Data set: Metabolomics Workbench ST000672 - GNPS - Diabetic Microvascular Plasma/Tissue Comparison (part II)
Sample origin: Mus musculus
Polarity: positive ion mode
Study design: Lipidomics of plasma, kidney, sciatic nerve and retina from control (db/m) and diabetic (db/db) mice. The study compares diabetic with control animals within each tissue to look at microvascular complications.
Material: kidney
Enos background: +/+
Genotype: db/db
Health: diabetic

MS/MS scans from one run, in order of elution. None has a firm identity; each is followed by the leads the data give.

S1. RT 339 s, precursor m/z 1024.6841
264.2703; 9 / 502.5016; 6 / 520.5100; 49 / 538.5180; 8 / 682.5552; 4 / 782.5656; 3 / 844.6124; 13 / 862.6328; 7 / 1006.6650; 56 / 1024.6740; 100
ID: [M+H]+ of C52H97NO18; a weak lead is iGb3Cer d18:1/16:0, CCCCCCCCCCCCCC=CC(O)C(COC1OC(CO)C(OC2OC(CO)C(O)C(OC3OC(CO)C(O)C(O)C3O)C2O)C(O)C1O)NC(=O)CCCCCCCCCCCCCCC or something close to it.
Candidates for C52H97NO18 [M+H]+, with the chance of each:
CCCCCCCCCCCCCC=CC(O)C(COC1OC(CO)C(OC2OC(CO)C(OC3OC(CO)C(O)C(O)C3O)C(O)C2O)C(O)C1O)NC(=O)CCCCCCCCCCCCCCC (27%)
iGb3Cer d18:1/16:0, CCCCCCCCCCCCCC=CC(O)C(COC1OC(CO)C(OC2OC(CO)C(O)C(OC3OC(CO)C(O)C(O)C3O)C2O)C(O)C1O)NC(=O)CCCCCCCCCCCCCCC (7%)
CCCCCCCCCCCCCC=CC(O)C(COC1OC(COC2OC(COC3OC(CO)C(O)C(O)C3O)C(O)C(O)C2O)C(O)C(O)C1O)NC(=O)CCCCCCCCCCCCCCC (4%)
not listed (62%)
Fragment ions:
264.2703: C18H34N+
502.5016: C34H64NO+
782.5656: C40H80NO13+
1006.6650: C52H96NO17+
1024.6740: precursor

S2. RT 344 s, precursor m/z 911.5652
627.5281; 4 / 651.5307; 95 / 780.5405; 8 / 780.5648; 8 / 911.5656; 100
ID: Probably PI 40:6, C49H83O13P, as [M+H]+. This scan alone may not settle the call.

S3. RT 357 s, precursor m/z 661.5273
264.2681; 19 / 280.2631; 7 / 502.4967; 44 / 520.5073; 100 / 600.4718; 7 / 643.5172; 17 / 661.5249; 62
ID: Probably PE-Cer 34:1;O2, C36H73N2O6P, as [M+H]+.
Fragment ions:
264.2681: C18H34N+
280.2631: C18H34NO+
502.4967: C34H64NO+
520.5073: C34H66NO2+
643.5172: C36H72N2O5P+
661.5249: precursor

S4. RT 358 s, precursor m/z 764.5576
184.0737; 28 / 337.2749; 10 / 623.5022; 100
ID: Ion formula probably C44H79NO7P+. This scan alone may not settle the call.
Fragment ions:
184.0737: C5H15NO4P+
337.2749: C21H37O3+

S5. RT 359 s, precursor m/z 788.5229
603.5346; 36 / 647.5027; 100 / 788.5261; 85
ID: Ion formula C45H75NO8P+; adduct and structure open.

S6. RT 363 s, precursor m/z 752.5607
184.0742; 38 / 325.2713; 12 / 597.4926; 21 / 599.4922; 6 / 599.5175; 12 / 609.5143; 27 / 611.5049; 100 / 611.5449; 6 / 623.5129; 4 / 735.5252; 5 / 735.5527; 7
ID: Ion formula probably C43H79NO7P+.
Fragment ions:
184.0742: C5H15NO4P+
599.5175: C36H72O4P+
611.5449: C41H71O3+

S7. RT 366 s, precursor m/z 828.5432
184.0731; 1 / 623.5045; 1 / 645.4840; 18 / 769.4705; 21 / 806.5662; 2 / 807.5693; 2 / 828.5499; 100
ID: Ion formula C46H80NNaO8P+; adduct and structure open.

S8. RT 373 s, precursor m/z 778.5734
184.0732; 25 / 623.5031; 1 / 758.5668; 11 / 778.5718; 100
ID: Ion formula probably C45H81NO7P+.
Fragment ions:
184.0732: C5H15NO4P+
778.5718: precursor

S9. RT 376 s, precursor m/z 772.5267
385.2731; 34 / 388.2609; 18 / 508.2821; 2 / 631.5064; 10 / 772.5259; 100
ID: Probably PE O-40:9, C45H74NO7P, as [M+H]+.
Fragment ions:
388.2609: C20H39NO4P+
508.2821: C27H43NO6P+
772.5259: precursor

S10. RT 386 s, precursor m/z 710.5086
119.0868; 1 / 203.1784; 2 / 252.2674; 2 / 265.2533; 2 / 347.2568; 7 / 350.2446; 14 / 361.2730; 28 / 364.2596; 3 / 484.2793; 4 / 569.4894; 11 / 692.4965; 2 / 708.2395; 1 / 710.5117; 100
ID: Ion formula probably C40H73NO7P+.
Fragment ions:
119.0868: C9H11+
265.2533: C18H33O+
350.2446: C17H37NO4P+
361.2730: C23H37O3+
364.2596: C22H36O4+•
710.5117: precursor

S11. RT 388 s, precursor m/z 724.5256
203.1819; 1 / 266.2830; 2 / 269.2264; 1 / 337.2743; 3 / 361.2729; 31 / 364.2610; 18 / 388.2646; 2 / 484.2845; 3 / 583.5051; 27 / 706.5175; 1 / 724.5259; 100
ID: Tentatively the lipid PE O-36:5 (C41H74NO7P, [M+H]+).
Fragment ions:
269.2264: C20H29+
337.2743: C21H37O3+
361.2729: C23H37O3+
364.2610: C18H39NO4P+
388.2646: C27H34NO+
484.2845: C25H43NO6P+
706.5175: C41H73NO6P+
724.5259: precursor

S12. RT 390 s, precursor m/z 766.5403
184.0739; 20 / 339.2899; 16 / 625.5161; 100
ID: Ion formula C43H77NO8P+; adduct and structure open.

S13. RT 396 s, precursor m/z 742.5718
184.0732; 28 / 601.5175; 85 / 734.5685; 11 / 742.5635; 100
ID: Tentative formulas, best first: C42H81NO7P+ 0.41.

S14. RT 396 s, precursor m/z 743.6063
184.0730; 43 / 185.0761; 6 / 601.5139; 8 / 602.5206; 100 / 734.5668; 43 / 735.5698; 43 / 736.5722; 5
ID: Ion formula probably C42H84N2O6P+. Another ion of the same compound would help confirm this.
Fragment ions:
184.0730: C5H15NO4P+

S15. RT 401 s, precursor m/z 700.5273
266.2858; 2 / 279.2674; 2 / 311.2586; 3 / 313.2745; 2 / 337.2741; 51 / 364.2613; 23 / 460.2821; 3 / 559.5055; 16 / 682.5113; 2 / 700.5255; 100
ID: Tentatively the lipid PE O-34:3 (C39H74NO7P, [M+H]+).
Fragment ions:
266.2858: C18H36N+
279.2674: C19H35O+
311.2586: C19H35O3+
313.2745: C19H37O3+
337.2741: C21H37O3+
364.2613: C18H39NO4P+
460.2821: C23H43NO6P+
700.5255: precursor
